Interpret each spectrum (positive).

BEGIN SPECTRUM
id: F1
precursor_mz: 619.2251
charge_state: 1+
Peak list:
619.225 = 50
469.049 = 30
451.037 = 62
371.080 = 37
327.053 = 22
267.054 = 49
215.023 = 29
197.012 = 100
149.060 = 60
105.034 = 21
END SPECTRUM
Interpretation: No formula scored well. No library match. Retention 349 s.

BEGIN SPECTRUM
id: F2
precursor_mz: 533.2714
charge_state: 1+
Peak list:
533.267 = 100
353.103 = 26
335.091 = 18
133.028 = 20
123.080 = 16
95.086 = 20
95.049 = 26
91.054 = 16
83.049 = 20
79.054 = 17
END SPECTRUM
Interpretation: Low-mass fragments fit 95.086 C7H11+, 83.049 C5H7O+, 79.054 C6H7+. Tentative formulas, best first: C29H41O9+ 0.11. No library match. Retention 241 s.

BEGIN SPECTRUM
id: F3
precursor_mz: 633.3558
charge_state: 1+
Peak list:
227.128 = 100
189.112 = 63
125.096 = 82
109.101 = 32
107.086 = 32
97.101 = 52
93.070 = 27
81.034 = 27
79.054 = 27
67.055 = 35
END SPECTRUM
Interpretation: Low-mass fragments fit 107.086 C8H11+, 97.101 C7H13+, 67.055 C5H7+. Tentative formulas, best first: C42H49O5+ 0.46. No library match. Retention 320 s.

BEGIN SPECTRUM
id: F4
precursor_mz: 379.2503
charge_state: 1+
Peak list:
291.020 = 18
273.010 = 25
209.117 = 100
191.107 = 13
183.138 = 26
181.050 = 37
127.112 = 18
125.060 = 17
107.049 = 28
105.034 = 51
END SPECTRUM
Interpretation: Low-mass fragments fit 127.112 C8H15O+, 125.060 C7H9O2+, 107.049 C7H7O+. Tentative formulas, best first: C19H39O5S+ 0.16. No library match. Retention 205 s.

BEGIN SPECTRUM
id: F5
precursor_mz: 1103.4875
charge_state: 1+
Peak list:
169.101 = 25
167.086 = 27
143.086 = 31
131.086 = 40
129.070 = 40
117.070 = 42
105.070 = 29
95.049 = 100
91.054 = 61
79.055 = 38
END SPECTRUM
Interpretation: Low-mass fragments fit 117.070 C9H9+, 95.049 C6H7O+, 91.054 C7H7+. No formula scored well. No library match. Retention 360 s.

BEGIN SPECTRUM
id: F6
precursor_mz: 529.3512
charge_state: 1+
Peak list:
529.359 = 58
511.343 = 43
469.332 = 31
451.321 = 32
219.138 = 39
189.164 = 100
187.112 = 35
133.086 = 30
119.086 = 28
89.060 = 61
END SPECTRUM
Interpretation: Precursor loses H2O to 511.343, C2H4O2 to 469.332. Low-mass fragments fit 133.086 C6H13O3+, 119.086 C9H11+, 89.060 C4H9O2+. No formula scored well. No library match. Retention 447 s.

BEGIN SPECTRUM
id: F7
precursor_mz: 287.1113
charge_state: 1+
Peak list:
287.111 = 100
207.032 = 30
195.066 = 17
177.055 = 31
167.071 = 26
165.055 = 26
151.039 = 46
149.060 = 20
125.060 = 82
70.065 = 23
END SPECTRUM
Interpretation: Precursor loses C6H10O5 to 125.060. Low-mass fragments fit 125.060 C7H9O2+, 70.065 C4H8N+. No formula scored well. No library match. Retention 34 s.

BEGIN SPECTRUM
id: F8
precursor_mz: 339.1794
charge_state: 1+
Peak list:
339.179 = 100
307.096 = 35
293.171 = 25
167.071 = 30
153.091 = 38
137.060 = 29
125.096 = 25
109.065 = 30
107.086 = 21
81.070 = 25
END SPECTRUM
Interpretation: Ion C18H27O6+, likely [M+H]+ of C18H26O6; structure open. Estimated probability 0.84. Retention 240 s.
Possible structures for C18H26O6 [M+H]+ (probability): pinolidoxin, CC=CC=CC(=O)OC1CCC=CC(O)C(O)C(CCC)OC1=O, p=22%; CC1=C(C(C)(O)C(C)(O)C2=C(C)C(C)(C)OC2=O)C(=O)OC1(C)C, p=8%; other, p=70%

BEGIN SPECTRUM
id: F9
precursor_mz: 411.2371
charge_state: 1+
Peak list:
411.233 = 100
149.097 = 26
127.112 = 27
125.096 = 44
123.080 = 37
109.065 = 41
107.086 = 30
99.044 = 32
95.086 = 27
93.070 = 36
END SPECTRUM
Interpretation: Low-mass fragments fit 107.086 C8H11+, 99.044 C5H7O2+, 93.070 C7H9+. No formula scored well. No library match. Retention 216 s.

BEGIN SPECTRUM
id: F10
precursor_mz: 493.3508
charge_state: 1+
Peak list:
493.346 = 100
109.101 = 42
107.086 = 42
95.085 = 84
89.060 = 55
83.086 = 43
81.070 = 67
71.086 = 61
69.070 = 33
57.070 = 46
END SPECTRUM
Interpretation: Low-mass fragments fit 95.085 C7H11+, 81.070 C6H9+, 71.086 C5H11+. Tentative formulas, best first: C29H49O6+ 0.82. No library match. Retention 458 s.

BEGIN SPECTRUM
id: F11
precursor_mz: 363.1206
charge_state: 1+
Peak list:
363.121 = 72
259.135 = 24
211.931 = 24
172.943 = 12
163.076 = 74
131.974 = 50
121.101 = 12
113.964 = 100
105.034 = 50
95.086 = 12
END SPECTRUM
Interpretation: Tentative composition C20H20NaO5+. Another ion of the same compound would help confirm this. Retention 344 s.

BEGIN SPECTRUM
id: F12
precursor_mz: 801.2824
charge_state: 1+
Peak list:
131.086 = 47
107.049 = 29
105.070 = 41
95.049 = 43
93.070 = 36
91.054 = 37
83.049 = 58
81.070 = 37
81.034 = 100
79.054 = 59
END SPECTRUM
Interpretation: Low-mass fragments fit 83.049 C5H7O+, 81.034 C5H5O+, 79.054 C6H7+. No formula scored well. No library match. Retention 243 s.

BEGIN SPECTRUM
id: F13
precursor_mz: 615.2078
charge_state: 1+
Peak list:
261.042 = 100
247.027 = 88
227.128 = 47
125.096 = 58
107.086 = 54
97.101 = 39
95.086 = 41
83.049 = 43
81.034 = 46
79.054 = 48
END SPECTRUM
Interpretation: Low-mass fragments fit 107.086 C8H11+, 81.034 C5H5O+, 79.054 C6H7+. No formula scored well. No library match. Retention 301 s.

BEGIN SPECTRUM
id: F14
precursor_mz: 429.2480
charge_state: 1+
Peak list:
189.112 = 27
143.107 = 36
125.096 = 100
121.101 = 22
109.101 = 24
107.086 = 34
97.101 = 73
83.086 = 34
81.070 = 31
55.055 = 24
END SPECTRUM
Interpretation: Ion C22H37O8+, likely [M+H]+ of C22H36O8; structure open. Estimated probability 0.79. Retention 316 s.

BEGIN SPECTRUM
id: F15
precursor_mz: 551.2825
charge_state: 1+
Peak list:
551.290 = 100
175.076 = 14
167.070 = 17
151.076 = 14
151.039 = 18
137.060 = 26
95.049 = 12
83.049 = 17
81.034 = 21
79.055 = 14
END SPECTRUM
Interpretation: Low-mass fragments fit 83.049 C5H7O+, 81.034 C5H5O+, 79.055 C6H7+. No formula scored well. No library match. Retention 224 s.

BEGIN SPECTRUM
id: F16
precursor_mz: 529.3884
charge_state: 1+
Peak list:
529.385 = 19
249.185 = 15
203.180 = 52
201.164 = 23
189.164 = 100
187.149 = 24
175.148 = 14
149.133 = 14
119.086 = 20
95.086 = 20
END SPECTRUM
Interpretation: Fragment formulas: 203.180 C15H23+, 189.164 C14H21+, 187.149 C14H19+. Ion C33H53O5+, likely [M+H]+ of C33H52O5; structure open. Estimated probability 0.87. Retention 522 s.

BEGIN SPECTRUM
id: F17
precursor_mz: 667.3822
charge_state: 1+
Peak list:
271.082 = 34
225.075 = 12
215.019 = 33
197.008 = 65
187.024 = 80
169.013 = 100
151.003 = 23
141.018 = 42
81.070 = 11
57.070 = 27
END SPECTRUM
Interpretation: Tentative formulas, best first: C39H55O9+ 0.60. If right, neutral C39H54O9, [M+H]+. Under C39H55O9+: fragment formulas: 197.008 C8H5O6+, 187.024 C7H7O6+, 169.013 C7H5O5+, 141.018 C6H5O4+. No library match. Retention 527 s.

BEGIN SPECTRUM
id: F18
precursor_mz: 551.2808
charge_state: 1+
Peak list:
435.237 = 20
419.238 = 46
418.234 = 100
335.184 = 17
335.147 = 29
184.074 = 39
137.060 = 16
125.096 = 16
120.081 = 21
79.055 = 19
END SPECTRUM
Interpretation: Low-mass fragments fit 120.081 C8H10N+, 79.055 C6H7+. No formula scored well. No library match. Retention 264 s.

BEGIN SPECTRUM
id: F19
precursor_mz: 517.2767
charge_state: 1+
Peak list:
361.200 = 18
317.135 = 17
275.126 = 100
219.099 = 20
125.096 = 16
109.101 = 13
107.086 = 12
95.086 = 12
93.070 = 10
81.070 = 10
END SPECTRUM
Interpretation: Low-mass fragments fit 109.101 C8H13+, 107.086 C8H11+, 95.086 C7H11+. Tentative formulas, best first: C27H42NaO8+ 0.09. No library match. Retention 354 s.

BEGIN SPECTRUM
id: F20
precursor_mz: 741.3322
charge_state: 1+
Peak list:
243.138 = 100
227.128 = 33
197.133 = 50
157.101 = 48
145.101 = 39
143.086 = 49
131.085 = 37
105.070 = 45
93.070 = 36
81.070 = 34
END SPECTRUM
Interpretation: Tentative formulas, best first: C36H53O16+ 0.80. If right, neutral C36H52O16, [M+H]+. Under C36H53O16+: main product ions: 243.138 C16H19O2+, 197.133 C15H17+, 157.101 C12H13+, 143.086 C11H11+. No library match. Retention 366 s.

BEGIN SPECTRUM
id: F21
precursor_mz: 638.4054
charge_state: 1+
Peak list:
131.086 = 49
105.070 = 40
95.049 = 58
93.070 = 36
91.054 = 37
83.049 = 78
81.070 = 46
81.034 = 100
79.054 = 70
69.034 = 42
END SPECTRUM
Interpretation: Tentative formulas, best first: C38H56NO7+ 0.53. If right, neutral C38H55NO7, [M+H]+. Under C38H56NO7+: fragment formulas: 83.049 C5H7O+, 81.034 C5H5O+, 79.054 C6H7+. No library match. Retention 250 s.

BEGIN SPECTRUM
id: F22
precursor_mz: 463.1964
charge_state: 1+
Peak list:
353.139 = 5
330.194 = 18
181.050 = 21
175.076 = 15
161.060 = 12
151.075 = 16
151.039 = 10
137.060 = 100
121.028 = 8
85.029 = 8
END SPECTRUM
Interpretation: Tentative composition C24H31O9+. Estimated probability 0.76. Retention 184 s.

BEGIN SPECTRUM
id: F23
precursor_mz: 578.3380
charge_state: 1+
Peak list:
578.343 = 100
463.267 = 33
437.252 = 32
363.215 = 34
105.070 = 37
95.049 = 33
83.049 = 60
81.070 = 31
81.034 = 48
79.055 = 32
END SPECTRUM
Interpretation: Low-mass fragments fit 105.070 C8H9+, 83.049 C5H7O+, 81.034 C5H5O+. No formula scored well. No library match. Retention 277 s.

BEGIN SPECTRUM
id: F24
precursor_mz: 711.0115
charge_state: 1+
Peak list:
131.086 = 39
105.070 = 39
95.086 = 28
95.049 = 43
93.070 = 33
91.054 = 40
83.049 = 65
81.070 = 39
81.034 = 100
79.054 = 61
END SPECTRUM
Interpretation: Tentative composition C35H20BrO12+. Retention 248 s.

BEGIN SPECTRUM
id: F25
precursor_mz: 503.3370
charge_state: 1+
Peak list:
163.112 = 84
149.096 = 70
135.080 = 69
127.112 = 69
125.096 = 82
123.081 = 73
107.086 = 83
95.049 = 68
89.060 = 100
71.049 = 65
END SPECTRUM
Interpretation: Main product ions: 163.112 C11H15O+, 149.096 C10H13O+, 107.086 C8H11+. Tentative composition C30H47O6+. Estimated probability 0.81. Retention 269 s.

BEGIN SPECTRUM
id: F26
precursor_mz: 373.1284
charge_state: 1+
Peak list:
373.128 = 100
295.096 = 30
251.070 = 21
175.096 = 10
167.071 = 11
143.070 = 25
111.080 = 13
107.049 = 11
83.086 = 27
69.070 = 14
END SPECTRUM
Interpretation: Ion C20H21O7+, likely [M+H]+ of C20H20O7; structure open. Estimated probability 0.78. Retention 228 s.

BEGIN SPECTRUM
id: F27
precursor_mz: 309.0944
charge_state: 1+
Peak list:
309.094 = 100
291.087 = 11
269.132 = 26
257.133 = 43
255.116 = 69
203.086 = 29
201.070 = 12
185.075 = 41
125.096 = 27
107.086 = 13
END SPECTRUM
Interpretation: Low-mass fragments fit 107.086 C8H11+. No formula scored well. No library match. Retention 51 s.

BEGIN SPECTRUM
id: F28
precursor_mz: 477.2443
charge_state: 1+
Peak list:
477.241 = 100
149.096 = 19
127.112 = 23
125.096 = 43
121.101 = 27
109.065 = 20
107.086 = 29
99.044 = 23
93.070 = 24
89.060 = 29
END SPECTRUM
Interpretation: Low-mass fragments fit 121.101 C9H13+, 107.086 C8H11+, 89.060 C4H9O2+. Tentative formulas, best first: C21H37N2O10+ 0.44; C22H41N2O5S2+ 0.08. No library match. Retention 244 s.

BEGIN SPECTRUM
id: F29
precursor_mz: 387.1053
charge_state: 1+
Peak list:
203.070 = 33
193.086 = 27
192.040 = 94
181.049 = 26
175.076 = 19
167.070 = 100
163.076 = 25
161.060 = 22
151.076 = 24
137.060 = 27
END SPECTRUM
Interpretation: Tentative composition C18H20NaO8+. This scan alone may not settle the call. Estimated probability 0.88. Retention 191 s.

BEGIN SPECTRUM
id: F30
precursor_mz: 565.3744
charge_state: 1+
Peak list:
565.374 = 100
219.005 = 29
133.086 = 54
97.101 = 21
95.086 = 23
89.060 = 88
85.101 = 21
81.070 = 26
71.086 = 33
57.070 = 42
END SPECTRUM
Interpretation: Low-mass fragments fit 133.086 C6H13O3+, 89.060 C4H9O2+, 57.070 C4H9+. No formula scored well. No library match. Retention 431 s.

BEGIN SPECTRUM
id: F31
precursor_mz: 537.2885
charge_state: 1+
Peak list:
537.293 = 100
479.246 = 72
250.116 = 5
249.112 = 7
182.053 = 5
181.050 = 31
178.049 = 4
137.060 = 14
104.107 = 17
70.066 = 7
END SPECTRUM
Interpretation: Low-mass fragments fit 104.107 C5H14NO+, 70.066 C4H8N+. No formula scored well. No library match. Retention 175 s.

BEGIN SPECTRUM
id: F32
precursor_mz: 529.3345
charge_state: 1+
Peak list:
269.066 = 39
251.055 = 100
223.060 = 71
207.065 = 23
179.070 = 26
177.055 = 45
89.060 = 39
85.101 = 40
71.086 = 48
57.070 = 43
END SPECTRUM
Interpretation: Tentative composition C28H49O9+. Another ion of the same compound would help confirm this. Estimated probability 0.69. Retention 497 s.

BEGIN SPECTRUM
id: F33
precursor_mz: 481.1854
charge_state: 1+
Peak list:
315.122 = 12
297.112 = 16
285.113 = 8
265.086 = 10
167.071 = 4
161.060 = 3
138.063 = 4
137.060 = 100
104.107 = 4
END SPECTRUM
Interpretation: Tentative composition C27H29O8+. Estimated probability 0.86. Retention 158 s.

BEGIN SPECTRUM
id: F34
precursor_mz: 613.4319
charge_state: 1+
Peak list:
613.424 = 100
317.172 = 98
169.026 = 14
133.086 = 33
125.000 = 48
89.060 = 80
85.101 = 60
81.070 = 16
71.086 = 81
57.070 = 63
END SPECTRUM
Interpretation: Low-mass fragments fit 89.060 C4H9O2+, 71.086 C5H11+, 57.070 C4H9+. No formula scored well. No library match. Retention 503 s.

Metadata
Acquired on: Q Exactive
Study design: Study assesses how swabs used for collecting fecal samples affect LC-MS metabolomics. Swab types S1, S2 and S3 were extracted with water, ethanol or methanol at different concentrations, alongside swab-free blanks and fecal dilution series.
Run type: blank
Method: C18 RP-UHPLC Q Exactive positive
Dataset: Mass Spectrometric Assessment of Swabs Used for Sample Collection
Tags: Swab, metabolomics, GNPS, feces
